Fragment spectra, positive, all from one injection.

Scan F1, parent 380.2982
# >50%
89.0602 [C4H9O2+] 195.1226 [C8H19O5+]
# 20-50%
85.1016 [C6H13+] 133.0876 [C6H13O3+] 335.2787 [C18H39O5+] 339.2204
# 5-20%
177.1146 321.2108 340.2308 357.2306
-> C19H42NO6+; most likely C19H38O6 as [M+NH4]+. No structure assigned. Class: Carboxylic acids and derivatives. A better scan would help confirm this. Confidence 0.91. It comes off at 7.0 min.
Candidates for C19H38O6 [M+NH4]+, with the chance of each: CCCCCCCCCCOCCOCCOCCOCCOC=O (in silico) (0.17) | something else (0.83)

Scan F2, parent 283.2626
# >50%
81.0704 [C6H9+] 83.0869 [C6H11+] 85.1025 [C6H13+] 95.0859 [C7H11+] 97.1016 [C7H13+] 109.1027 [C8H13+] 121.1028 [C9H13+] 135.1185 [C10H15+] 149.1325 [C11H17+] 186.2216
-> Ion formula C18H35O2+; adduct and structure open. A better scan would help confirm this. Confidence 0.98. It comes off at 7.0 min.

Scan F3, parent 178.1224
# >50%
178.1224 [C11H16NO+ precursor]
# 20-50%
119.0493 [C8H7O+]
# 5-20%
91.0546 [C7H7+] 120.0527
# <5%
81.0712 88.0229 95.0866 121.0662 [C8H9O+] 155.9766
-> Ion formula C11H16NO+; adduct and structure open. A better scan would help confirm this. Confidence 0.96. It comes off at 7.0 min.

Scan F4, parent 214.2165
# >50%
214.2164 [C13H28NO+ precursor]
# 5-20%
83.0868 [C6H11+] 84.9607 99.0820 [C6H11O+] 111.0457 116.1437 [C7H18N+] 125.0609 130.1244 [C7H16NO+] 155.0724 157.0277
-> Best ion formula, uncertain: C13H28NO+. The call may need more than this one scan. Confidence 0.59. It comes off at 7.0 min.

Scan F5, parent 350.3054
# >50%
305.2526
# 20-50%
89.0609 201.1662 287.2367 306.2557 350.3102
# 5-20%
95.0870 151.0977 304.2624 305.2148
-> Best ion formula, uncertain: C22H40NO2+. A better scan would help confirm this. It comes off at 7.0 min.

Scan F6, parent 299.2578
# >50%
81.0704 [C6H9+] 83.0860 [C6H11+] 95.0859 [C7H11+] 97.1016 [C7H13+] 109.1014 [C8H13+] 186.2215 299.2578 [C18H35O3+ precursor]
# 20-50%
111.1171 [C8H15+] 121.1013 [C9H13+] 123.1169 [C9H15+]
-> C18H35O3+; most likely C18H34O3 as [M+H]+. No structure assigned. Confidence 0.77. It comes off at 7.0 min.
Candidates for C18H34O3 [M+H]+, with the chance of each: FA 18:1+1O, CCCCCCCCC1OC1CCCCCCCC(=O)O (0.10) | something else (0.90)

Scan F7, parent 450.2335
# >50%
155.0701 [C8H11O3+] 433.2063 [C20H33O10+]
# 20-50%
173.0806 [C8H13O4+] 434.2097
# 5-20%
111.0443 [C6H7O2+] 156.0733 217.1069 [C10H17O5+] 389.1799 [C18H29O9+]
# <5%
83.0495 [C5H7O+] 435.2133
-> [M+NH4]+ of C20H32O10, probably 1,4,7,14,17,20-hexaoxacyclohexacosane-8,13,21,26-tetrone, O=C1CCCCC(=O)OCCOCCOC(=O)CCCCC(=O)OCCOCCO1. Class: Carboxylic acids and derivatives. Confidence 0.74. It comes off at 7.0 min.
Candidates for C20H32O10 [M+NH4]+, with the chance of each: 1,4,7,14,17,20-hexaoxacyclohexacosane-8,13,21,26-tetrone, O=C1CCCCC(=O)OCCOCCOC(=O)CCCCC(=O)OCCOCCO1 (0.74) | something else (0.26)

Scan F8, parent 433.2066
# >50%
155.0701 [C8H11O3+]
# 20-50%
173.0807 [C8H13O4+] 433.2062 [C20H33O10+ precursor]
# 5-20%
83.0496 [C5H7O+] 111.0443 [C6H7O2+] 127.0754 [C7H11O2+] 156.0734 217.1068 [C10H17O5+] 389.1799 [C18H29O9+]
# <5%
129.0546 [C6H9O3+]
-> [M+H]+ of C20H32O10; best candidate, uncertain: 1,4,7,14,17,20-hexaoxacyclohexacosane-8,13,21,26-tetrone, O=C1CCCCC(=O)OCCOCCOC(=O)CCCCC(=O)OCCOCCO1. Class: Carboxylic acids and derivatives. Confidence 0.67. It comes off at 7.0 min.
Candidates for C20H32O10 [M+H]+, with the chance of each: 1,4,7,14,17,20-hexaoxacyclohexacosane-8,13,21,26-tetrone, O=C1CCCCC(=O)OCCOCCOC(=O)CCCCC(=O)OCCOCCO1 (0.67) | something else (0.33)

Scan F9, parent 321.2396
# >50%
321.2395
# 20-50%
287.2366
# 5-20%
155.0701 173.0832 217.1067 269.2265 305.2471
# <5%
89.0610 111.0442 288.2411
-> Best ion formula, uncertain: C18H34NaO3+. A better scan would help confirm this. It comes off at 7.1 min.

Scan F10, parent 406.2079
# >50%
155.0702 [C8H11O3+] 389.1800 [C18H29O9+]
# 20-50%
173.0807 [C8H13O4+] 217.1070 [C10H17O5+] 390.1844
# 5-20%
89.0610 [C4H9O2+] 111.0457 [C6H7O2+] 156.0754
# <5%
102.0924 345.1576
-> [M+NH4]+ of C18H28O9; a weak lead is 1,4,7,14,17-pentaoxacyclotricosane-8,13,18,23-tetrone, O=C1CCCCC(=O)OCCOC(=O)CCCCC(=O)OCCOCCO1 or something close to it. Class: Carboxylic acids and derivatives. Confidence 0.53. It comes off at 7.1 min.
Candidates for C18H28O9 [M+NH4]+, with the chance of each: 1,4,7,14,17-pentaoxacyclotricosane-8,13,18,23-tetrone, O=C1CCCCC(=O)OCCOC(=O)CCCCC(=O)OCCOCCO1 (0.38) | something else (0.62)

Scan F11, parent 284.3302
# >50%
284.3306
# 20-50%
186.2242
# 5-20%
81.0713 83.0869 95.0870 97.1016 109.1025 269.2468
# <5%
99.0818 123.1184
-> Ion formula C19H42N+; adduct and structure open. A better scan would help confirm this. It comes off at 7.1 min.

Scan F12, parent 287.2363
# >50%
287.2361 [C20H31O+ precursor]
# 20-50%
90.9781 201.1636 [C15H21+] 242.2114 269.2301
# 5-20%
83.0862 [C6H11+] 95.0858 [C7H11+] 109.1027 [C8H13+] 111.1171 [C8H15+] 247.2097
-> Ion formula C20H31O+; adduct and structure open. Confidence 0.99. It comes off at 7.1 min.
Candidates for C20H30O [M+H]+, with the chance of each: CC(C=CC1=C(C)CCCC1(C)C)=CC=CC=CC(C)O (0.05) | Abietal, CC(C)C1=CC2=CCC3C(C)(C=O)CCCC3(C)C2CC1 (0.04) | CC(C=CC1=C(C)CCCC1(C)C)=CC=CC1(C)OC1C (0.04) | something else (0.87)

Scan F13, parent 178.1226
# >50%
178.1225 [C11H16NO+ precursor]
# 20-50%
119.0493 [C8H7O+]
# 5-20%
91.0547 [C7H7+]
# <5%
88.0230 92.0584 95.0867 109.1023 120.0526 121.0663 [C8H9O+] 155.9747
-> Ion formula C11H16NO+; adduct and structure open. A better scan would help confirm this. Confidence 0.98. It comes off at 7.1 min.

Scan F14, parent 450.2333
# >50%
155.0701 [C8H11O3+] 433.2064 [C20H33O10+]
# 20-50%
173.0808 [C8H13O4+] 434.2098
# 5-20%
83.0496 [C5H7O+] 111.0442 [C6H7O2+] 156.0734 217.1069 [C10H17O5+] 389.1804 [C18H29O9+]
# <5%
435.2130
-> [M+NH4]+ of C20H32O10, probably 1,4,7,14,17,20-hexaoxacyclohexacosane-8,13,21,26-tetrone, O=C1CCCCC(=O)OCCOCCOC(=O)CCCCC(=O)OCCOCCO1. Confidence 0.74. It comes off at 7.1 min.
Candidates for C20H32O10 [M+NH4]+, with the chance of each: 1,4,7,14,17,20-hexaoxacyclohexacosane-8,13,21,26-tetrone, O=C1CCCCC(=O)OCCOCCOC(=O)CCCCC(=O)OCCOCCO1 (0.74) | something else (0.26)

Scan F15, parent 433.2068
# >50%
155.0701 [C8H11O3+]
# 20-50%
173.0807 [C8H13O4+] 433.2064 [C20H33O10+ precursor]
# 5-20%
83.0497 [C5H7O+] 111.0443 [C6H7O2+] 156.0734 217.1068 [C10H17O5+] 389.1799 [C18H29O9+]
# <5%
127.0754 [C7H11O2+] 129.0547 [C6H9O3+]
-> [M+H]+ of C20H32O10; best candidate, uncertain: 1,4,7,14,17,20-hexaoxacyclohexacosane-8,13,21,26-tetrone, O=C1CCCCC(=O)OCCOCCOC(=O)CCCCC(=O)OCCOCCO1. Confidence 0.67. It comes off at 7.1 min.
Candidates for C20H32O10 [M+H]+, with the chance of each: 1,4,7,14,17,20-hexaoxacyclohexacosane-8,13,21,26-tetrone, O=C1CCCCC(=O)OCCOCCOC(=O)CCCCC(=O)OCCOCCO1 (0.67) | something else (0.33)

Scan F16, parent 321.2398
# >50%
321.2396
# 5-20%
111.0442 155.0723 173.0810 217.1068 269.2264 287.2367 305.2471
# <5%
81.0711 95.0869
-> Best ion formula, uncertain: C18H34NaO3+. A better scan would help confirm this. It comes off at 7.2 min.

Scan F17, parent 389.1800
# >50%
149.0233 [C8H5O3+] 155.0701 [C8H11O3+]
# 20-50%
173.0808 [C8H13O4+] 389.1802 [C18H29O9+ precursor]
# 5-20%
83.0496 [C5H7O+] 111.0443 [C6H7O2+] 156.0734 167.0338 [C8H7O4+] 217.1068 [C10H17O5+]
# <5%
345.1570 [C16H25O8+]
-> [M+H]+ of C18H28O9; best candidate, uncertain: 1,4,7,14,17-pentaoxacyclotricosane-8,13,18,23-tetrone, O=C1CCCCC(=O)OCCOC(=O)CCCCC(=O)OCCOCCO1. Confidence 0.65. It comes off at 7.2 min.
Candidates for C18H28O9 [M+H]+, with the chance of each: 1,4,7,14,17-pentaoxacyclotricosane-8,13,18,23-tetrone, O=C1CCCCC(=O)OCCOC(=O)CCCCC(=O)OCCOCCO1 (0.65) | something else (0.35)

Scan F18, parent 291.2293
# >50%
291.2305 [C19H31O2+ precursor]
# 20-50%
81.0713 [C6H9+] 95.0860 [C7H11+] 109.1027 [C8H13+] 255.2140 [C19H27+] 273.2253
# 5-20%
83.0864 [C6H11+] 107.0869 [C8H11+] 123.1183 [C9H15+] 149.1344 [C11H17+]
-> Best ion formula, uncertain: C19H31O2+. Confidence 0.80. It comes off at 7.2 min.

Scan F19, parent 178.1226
# >50%
178.1252 [C11H16NO+ precursor]
# 20-50%
119.0493 [C8H7O+]
# 5-20%
91.0556 [C7H7+]
# <5%
88.0229 95.0869 [C7H11+] 109.1025 120.0542 121.0666 [C8H9O+] 155.9768
-> Ion formula C11H16NO+; adduct and structure open. A better scan would help confirm this. Confidence 0.90. It comes off at 7.2 min.

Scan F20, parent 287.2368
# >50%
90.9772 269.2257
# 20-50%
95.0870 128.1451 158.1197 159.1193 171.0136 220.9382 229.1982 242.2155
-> Losses from the precursor: H2O to 269.2257, CH3NO to 242.2155. Low-mass fragments fit 158.1197 C8H16NO2+, 128.1451 C8H18N+, 95.0870 C7H11+. Formula: undetermined. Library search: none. It comes off at 7.2 min.

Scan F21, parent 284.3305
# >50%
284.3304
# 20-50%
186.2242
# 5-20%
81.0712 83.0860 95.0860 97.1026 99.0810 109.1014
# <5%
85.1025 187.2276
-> Best ion formula, uncertain: C19H42N+. A better scan would help confirm this. It comes off at 7.2 min.

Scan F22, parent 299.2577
# >50%
81.0712 [C6H9+] 83.0860 [C6H11+] 95.0859 [C7H11+] 97.1016 [C7H13+] 109.1014 [C8H13+] 186.2215
# 20-50%
111.1170 [C8H15+] 133.1012 [C10H13+] 245.2262 [C18H29+] 263.2364 [C18H31O+]
-> C18H35O3+; most likely C18H34O3 as [M+H]+. No structure assigned. Confidence 0.77. It comes off at 7.2 min.
Candidates for C18H34O3 [M+H]+, with the chance of each: FA 18:1+1O, CCCCCCCCC1OC1CCCCCCCC(=O)O (0.10) | something else (0.90)

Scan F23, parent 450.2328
# >50%
155.0701 [C8H11O3+] 433.2064 [C20H33O10+]
# 20-50%
173.0806 [C8H13O4+] 434.2098
# 5-20%
111.0443 [C6H7O2+] 156.0734 217.1068 [C10H17O5+] 389.1796 [C18H29O9+]
# <5%
83.0495 [C5H7O+] 435.2108
-> [M+NH4]+ of C20H32O10, probably 1,4,7,14,17,20-hexaoxacyclohexacosane-8,13,21,26-tetrone, O=C1CCCCC(=O)OCCOCCOC(=O)CCCCC(=O)OCCOCCO1. Class: Carboxylic acids and derivatives. Confidence 0.74. It comes off at 7.2 min.
Candidates for C20H32O10 [M+NH4]+, with the chance of each: 1,4,7,14,17,20-hexaoxacyclohexacosane-8,13,21,26-tetrone, O=C1CCCCC(=O)OCCOCCOC(=O)CCCCC(=O)OCCOCCO1 (0.74) | something else (0.26)

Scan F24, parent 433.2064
# >50%
155.0701 [C8H11O3+]
# 20-50%
173.0807 [C8H13O4+] 433.2063 [C20H33O10+ precursor]
# 5-20%
83.0497 [C5H7O+] 111.0442 [C6H7O2+] 156.0733 217.1067 [C10H17O5+] 389.1801 [C18H29O9+]
# <5%
127.0754 [C7H11O2+] 129.0546 [C6H9O3+]
-> [M+H]+ of C20H32O10; best candidate, uncertain: 1,4,7,14,17,20-hexaoxacyclohexacosane-8,13,21,26-tetrone, O=C1CCCCC(=O)OCCOCCOC(=O)CCCCC(=O)OCCOCCO1. Confidence 0.67. It comes off at 7.2 min.
Candidates for C20H32O10 [M+H]+, with the chance of each: 1,4,7,14,17,20-hexaoxacyclohexacosane-8,13,21,26-tetrone, O=C1CCCCC(=O)OCCOCCOC(=O)CCCCC(=O)OCCOCCO1 (0.67) | something else (0.33)

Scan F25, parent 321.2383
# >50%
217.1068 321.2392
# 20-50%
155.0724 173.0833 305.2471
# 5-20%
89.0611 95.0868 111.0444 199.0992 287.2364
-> Best ion formula, uncertain: C18H34NaO3+. A better scan would help confirm this. It comes off at 7.3 min.

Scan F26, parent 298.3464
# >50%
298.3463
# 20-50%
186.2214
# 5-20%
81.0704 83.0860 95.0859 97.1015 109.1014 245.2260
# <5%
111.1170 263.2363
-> Ion formula C20H44N+; adduct and structure open. A better scan would help confirm this. It comes off at 7.3 min.

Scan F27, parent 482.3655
# >50%
89.0601 [C4H9O2+] 133.0859 [C6H13O3+]
# 20-50%
85.1017 [C6H13+] 177.1144 [C8H17O4+] 283.1746 [C12H27O7+]
# 5-20%
437.3459 [C23H49O7+]
# <5%
90.0642 90.9780 155.1805 243.2363
-> C24H52NO8+; most likely C24H48O8 as [M+NH4]+. No structure assigned. Class: Carboxylic acids and derivatives. Confidence 0.85. It comes off at 7.3 min.

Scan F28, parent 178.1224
# >50%
119.0492 [C8H7O+] 178.1224 [C11H16NO+ precursor]
# 5-20%
91.0546 [C7H7+]
# <5%
88.0229 92.0586 95.0869 [C7H11+] 120.0542 121.0661 155.9748
-> Ion formula C11H16NO+; adduct and structure open. A better scan would help confirm this. Confidence 0.93. It comes off at 7.3 min.

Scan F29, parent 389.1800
# >50%
149.0232 [C8H5O3+] 155.0701 [C8H11O3+]
# 20-50%
173.0808 [C8H13O4+] 389.1797 [C18H29O9+ precursor]
# 5-20%
83.0496 [C5H7O+] 111.0443 [C6H7O2+] 127.0753 [C7H11O2+] 156.0733 167.0335 [C8H7O4+] 217.1067 [C10H17O5+]
-> [M+H]+ of C18H28O9; best candidate, uncertain: 1,4,7,14,17-pentaoxacyclotricosane-8,13,18,23-tetrone, O=C1CCCCC(=O)OCCOC(=O)CCCCC(=O)OCCOCCO1. Confidence 0.65. It comes off at 7.3 min.
Candidates for C18H28O9 [M+H]+, with the chance of each: 1,4,7,14,17-pentaoxacyclotricosane-8,13,18,23-tetrone, O=C1CCCCC(=O)OCCOC(=O)CCCCC(=O)OCCOCCO1 (0.65) | something else (0.35)

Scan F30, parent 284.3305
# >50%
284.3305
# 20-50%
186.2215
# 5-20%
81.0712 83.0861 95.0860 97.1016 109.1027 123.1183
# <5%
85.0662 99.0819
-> Ranked ion formulas (unconfirmed): C19H42N+ (score 0.67, explains 69%). Under C19H42N+: fragment formulas: 186.2215 C12H28N+, 97.1016 C7H13+, 83.0861 C6H11+. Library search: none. It comes off at 7.3 min.

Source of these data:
Instrument: Q Exactive
Preparation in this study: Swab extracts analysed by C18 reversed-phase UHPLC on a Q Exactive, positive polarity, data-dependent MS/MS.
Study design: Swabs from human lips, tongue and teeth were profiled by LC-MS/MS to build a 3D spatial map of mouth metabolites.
Run type: standard
Method: C18 RP-UHPLC, Q Exactive, positive mode
Study: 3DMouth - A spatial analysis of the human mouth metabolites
